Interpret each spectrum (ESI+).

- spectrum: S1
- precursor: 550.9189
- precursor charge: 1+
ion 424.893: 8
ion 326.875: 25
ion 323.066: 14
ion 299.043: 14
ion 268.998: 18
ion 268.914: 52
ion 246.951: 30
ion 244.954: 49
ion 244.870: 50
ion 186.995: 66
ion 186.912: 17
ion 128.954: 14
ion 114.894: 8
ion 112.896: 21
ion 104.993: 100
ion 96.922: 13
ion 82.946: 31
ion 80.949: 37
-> Likely inorganic or metal-containing ion. (p = 0.65). RT 20 s. CE 30.

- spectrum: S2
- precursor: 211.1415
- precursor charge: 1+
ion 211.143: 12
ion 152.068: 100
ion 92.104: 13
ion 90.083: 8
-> Best ion formula, uncertain: C9H20N2NaO2+. (p = 0.54). RT 23 s. CE 30.
Peaks:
- 211.143: precursor
- 152.068: C6H11NNaO2+ (C3H9N lost)
Structure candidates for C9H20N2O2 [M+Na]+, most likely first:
- Nepsilon,nepsilon,nepsilon-trimethyllysine, C[N+](C)(C)CCCCC(N)C(=O)[O-]: 30%
- none of these: 70%

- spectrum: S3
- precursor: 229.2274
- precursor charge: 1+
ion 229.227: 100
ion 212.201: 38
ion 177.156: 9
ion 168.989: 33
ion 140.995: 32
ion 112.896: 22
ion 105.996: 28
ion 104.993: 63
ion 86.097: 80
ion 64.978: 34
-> C13H29N2O+; most likely C13H28N2O as [M+H]+. No structure assigned. The spectrum may be mixed. RT 23 s. CE 30.

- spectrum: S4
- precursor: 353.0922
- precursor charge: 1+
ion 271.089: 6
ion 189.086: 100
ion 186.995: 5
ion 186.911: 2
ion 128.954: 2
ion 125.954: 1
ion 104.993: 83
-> Candidate ion formulas, none certain: C12H22N2O6PS+ (91% of fragment height). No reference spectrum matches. RT 27 s. CE 30.

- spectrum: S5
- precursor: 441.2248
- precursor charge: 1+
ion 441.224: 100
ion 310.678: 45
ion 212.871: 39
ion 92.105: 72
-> The ion is C24H34NaO6+. This ion alone may not settle the call. Much of the strong signal is not assigned to this ion. RT 32 s. CE 30.

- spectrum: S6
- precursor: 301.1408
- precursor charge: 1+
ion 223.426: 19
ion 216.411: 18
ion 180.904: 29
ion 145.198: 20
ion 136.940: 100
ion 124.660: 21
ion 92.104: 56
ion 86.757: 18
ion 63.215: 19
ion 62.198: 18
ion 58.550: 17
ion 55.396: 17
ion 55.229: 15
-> The ion is C16H22NaO4+. This ion alone may not settle the call. Much of the strong signal is not assigned to this ion. The spectrum may be mixed. RT 44 s. CE 30.

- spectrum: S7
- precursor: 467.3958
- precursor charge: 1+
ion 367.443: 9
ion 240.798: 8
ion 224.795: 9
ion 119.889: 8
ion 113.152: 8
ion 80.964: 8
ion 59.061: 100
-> Candidate ion formulas, none certain: C26H51N4O3+ (37% of fragment height). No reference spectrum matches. RT 52 s. CE 30.

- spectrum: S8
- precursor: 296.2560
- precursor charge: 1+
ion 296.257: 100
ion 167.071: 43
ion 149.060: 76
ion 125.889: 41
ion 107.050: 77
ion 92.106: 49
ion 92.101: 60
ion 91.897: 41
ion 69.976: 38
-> The ion is C16H35NNaO2+. This ion alone may not settle the call. Much of the strong signal is not assigned to this ion. The spectrum may be mixed. RT 56 s. CE 30.

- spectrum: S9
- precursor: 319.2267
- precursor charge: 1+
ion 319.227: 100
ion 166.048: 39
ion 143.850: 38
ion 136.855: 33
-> Best ion formula, uncertain: C20H31O3+. Much of the strong signal is not assigned to this ion. RT 63 s. CE 30.

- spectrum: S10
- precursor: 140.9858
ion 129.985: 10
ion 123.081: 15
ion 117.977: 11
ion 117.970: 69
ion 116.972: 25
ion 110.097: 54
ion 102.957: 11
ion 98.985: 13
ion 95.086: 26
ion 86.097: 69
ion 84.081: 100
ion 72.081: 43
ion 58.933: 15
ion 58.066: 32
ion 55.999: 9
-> No confident formula. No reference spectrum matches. The spectrum may be mixed. RT 65 s. CE 30.

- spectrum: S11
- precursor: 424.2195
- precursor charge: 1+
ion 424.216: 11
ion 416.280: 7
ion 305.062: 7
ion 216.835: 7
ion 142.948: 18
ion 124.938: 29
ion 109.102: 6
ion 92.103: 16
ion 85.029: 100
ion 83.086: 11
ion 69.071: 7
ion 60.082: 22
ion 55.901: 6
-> No confident formula. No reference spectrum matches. RT 87 s. CE 30.

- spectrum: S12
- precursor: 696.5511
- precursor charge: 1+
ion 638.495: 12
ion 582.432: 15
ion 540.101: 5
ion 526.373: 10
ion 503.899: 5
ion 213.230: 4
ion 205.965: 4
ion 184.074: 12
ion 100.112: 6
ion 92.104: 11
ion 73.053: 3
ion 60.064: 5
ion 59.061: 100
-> No confident formula. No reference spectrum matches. RT 116 s. CE 30.

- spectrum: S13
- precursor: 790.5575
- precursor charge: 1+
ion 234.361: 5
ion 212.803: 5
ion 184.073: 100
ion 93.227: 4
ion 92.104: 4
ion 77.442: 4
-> Probably PC 34:2;O2, C42H80NO10P, as [M+H]+. (p = 0.81). RT 123 s. CE 30.
Peaks:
- 184.073: C5H15NO4P+

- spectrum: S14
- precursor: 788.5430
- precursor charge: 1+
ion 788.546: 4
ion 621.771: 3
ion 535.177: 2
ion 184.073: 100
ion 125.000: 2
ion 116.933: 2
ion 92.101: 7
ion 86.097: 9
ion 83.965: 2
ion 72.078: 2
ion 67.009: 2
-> Probably PS 36:2, C42H78NO10P, as [M+H]+. (p = 0.83). RT 127 s. CE 30.
Peaks:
- 788.546: precursor
- 184.073: C5H15NO4P+
- 86.097: C5H12N+

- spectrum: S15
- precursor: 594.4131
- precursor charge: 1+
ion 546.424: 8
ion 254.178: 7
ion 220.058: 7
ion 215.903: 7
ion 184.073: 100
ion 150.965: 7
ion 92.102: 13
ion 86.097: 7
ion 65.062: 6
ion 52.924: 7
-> C30H61NO8P+; most likely C30H60NO8P as [M+H]+. No structure assigned. A better scan would help confirm this. (p = 0.87). RT 131 s. CE 30.
Peaks:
- 220.058: C4H15NO7P+
- 184.073: C5H15NO4P+
- 86.097: C5H12N+

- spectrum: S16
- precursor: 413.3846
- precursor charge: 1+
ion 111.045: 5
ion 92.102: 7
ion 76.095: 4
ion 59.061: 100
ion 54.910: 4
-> Candidate ion formulas, none certain: C23H49N4O2+ (65% of fragment height). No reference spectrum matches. RT 133 s. CE 30.

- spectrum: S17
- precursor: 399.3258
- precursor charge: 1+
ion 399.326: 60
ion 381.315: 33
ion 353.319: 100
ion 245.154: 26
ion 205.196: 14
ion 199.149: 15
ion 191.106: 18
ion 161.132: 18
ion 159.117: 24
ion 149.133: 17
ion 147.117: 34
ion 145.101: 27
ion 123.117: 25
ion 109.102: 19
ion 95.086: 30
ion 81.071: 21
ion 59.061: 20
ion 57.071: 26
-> The ion is C27H43O2+. (p = 1.00). RT 135 s. CE 30.
Peaks:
- 399.326: precursor
- 381.315: C27H41O+ (H2O lost)
- 245.154: C16H21O2+
- 205.196: C15H25+
- 199.149: C15H19+
- 161.132: C12H17+
- 159.117: C12H15+
- 149.133: C11H17+
- 147.117: C11H15+
- 145.101: C11H13+
- 123.117: C9H15+
- 109.102: C8H13+
- 95.086: C7H11+
- 81.071: C6H9+
- 57.071: C4H9+

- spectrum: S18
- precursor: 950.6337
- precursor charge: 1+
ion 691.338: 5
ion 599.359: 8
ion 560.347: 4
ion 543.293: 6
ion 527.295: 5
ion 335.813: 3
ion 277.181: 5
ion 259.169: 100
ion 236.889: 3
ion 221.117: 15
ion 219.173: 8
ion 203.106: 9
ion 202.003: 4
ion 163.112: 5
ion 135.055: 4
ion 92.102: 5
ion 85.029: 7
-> No confident formula. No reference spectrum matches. RT 150 s. CE 30.

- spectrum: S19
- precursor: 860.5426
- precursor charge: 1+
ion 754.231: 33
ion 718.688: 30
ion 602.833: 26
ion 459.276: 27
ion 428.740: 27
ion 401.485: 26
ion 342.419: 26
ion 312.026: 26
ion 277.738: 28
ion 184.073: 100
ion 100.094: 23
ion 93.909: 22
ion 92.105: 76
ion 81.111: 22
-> Best ion formula, uncertain: C48H79NO10P+. Much of the strong signal is not assigned to this ion. RT 153 s. CE 30.

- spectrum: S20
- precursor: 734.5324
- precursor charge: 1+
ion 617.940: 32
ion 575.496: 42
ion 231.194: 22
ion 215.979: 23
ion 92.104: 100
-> Best ion formula, uncertain: C39H77NO9P+. Much of the strong signal is not assigned to this ion. RT 154 s. CE 30.

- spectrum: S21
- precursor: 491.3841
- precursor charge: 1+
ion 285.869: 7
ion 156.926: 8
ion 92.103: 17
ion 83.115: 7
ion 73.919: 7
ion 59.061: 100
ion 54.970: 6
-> Candidate ion formulas, none certain: C29H51N2O4+ (37% of fragment height). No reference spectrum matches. RT 162 s. CE 30.

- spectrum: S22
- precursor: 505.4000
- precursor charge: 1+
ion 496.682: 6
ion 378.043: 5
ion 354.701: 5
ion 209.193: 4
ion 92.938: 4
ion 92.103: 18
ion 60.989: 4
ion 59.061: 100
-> Candidate ion formulas, none certain: C30H53N2O4+ (36% of fragment height). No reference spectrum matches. RT 166 s. CE 30.

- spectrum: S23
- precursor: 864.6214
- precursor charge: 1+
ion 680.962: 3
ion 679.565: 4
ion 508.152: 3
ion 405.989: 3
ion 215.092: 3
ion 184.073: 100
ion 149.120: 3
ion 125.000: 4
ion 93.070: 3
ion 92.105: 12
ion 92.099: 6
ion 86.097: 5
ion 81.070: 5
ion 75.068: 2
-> No confident formula. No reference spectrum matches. RT 171 s. CE 30.

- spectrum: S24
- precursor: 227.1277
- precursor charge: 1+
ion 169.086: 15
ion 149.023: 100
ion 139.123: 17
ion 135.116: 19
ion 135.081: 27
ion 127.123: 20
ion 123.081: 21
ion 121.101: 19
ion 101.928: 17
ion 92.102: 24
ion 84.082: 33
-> No confident formula. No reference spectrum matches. The spectrum may be mixed. RT 201 s. CE 30.

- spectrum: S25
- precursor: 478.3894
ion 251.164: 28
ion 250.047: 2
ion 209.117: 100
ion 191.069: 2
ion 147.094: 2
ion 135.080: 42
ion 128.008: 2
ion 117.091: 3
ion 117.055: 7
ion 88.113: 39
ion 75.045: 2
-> Best ion formula, uncertain: C29H52NO4+. (p = 0.62) The spectrum may be mixed. RT 213 s. CE 30.
Peaks:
- 251.164: C15H23O3+
- 209.117: C12H17O3+
- 135.080: C9H11O+
- 117.055: C5H9O3+
- 88.113: C5H14N+

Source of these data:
Source: Homo sapiens
Mass spectrometer: Thermo Q Exactive Orbitrap
Study design: Human CD34+ derived erythroid cells were CRISPR edited to delete GLUT1 (SLC2A1) or given a non-targeting guide, then differentiated into reticulocytes. Metabolomics and lipidomics were run to find metabolic changes from GLUT1 absence.
This injection: material: cultured CD34+-derived reticulocytes; method: lipidomics, positive mode; extract: MeOH:MeCN:H2O (5:3:2)
Dataset: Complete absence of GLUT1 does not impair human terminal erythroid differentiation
